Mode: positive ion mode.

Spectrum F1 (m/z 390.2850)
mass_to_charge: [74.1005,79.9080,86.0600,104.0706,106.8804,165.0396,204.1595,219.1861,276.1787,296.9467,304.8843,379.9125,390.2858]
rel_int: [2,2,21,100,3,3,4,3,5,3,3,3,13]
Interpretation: Candidate ion formulas, none certain: C20H40NO6+ (score 0.60, explains 57%). If C20H40NO6+: assigned ions: 104.0706 C4H10NO2+, 86.0600 C4H8NO+. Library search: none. tR 232 s.

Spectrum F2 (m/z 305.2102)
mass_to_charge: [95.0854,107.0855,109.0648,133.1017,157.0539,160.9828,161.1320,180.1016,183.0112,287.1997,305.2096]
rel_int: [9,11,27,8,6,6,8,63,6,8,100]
ann: ["C7H11+","C8H11+","C7H9O+","C10H13+",null,null,"C12H17+",null,null,"C19H27O2+","precursor"]
Interpretation: C19H29O3+; most likely C19H28O3 as [M+H]+. No structure assigned. A better scan would help confirm this. Estimated probability 0.81. tR 235 s.
Chance of each structure for C19H28O3 [M+H]+: 14 alpha-hydroxytestosterone, CC12CCC(=O)C=C1CCC1C2CCC2(C)C(O)CCC12O, p=26%; 16beta,17beta-Dihydroxy-16-methylestr-4-en-3-one, CC1(O)CC2C3CCC4=CC(=O)CCC4C3CCC2(C)C1O, p=7%; none of these, p=67%

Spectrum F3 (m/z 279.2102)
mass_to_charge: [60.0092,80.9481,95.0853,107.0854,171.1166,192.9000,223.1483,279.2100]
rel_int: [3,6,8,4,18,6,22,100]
ann: [null,null,"C7H11+","C8H11+","C13H15+",null,"C17H19+","precursor"]
Interpretation: Best ion formula, uncertain: C21H27+. A better scan would help confirm this. Estimated probability 0.69. tR 241 s.

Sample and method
Sample origin: Rattus
Mass spectrometer: Q Exactive
Preparation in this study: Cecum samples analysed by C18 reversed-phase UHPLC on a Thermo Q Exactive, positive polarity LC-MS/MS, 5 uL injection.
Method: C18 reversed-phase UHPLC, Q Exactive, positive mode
Material: cecum
Project: SEED - Rat Cecum
Keywords: SEED, CMI, rat, cecum
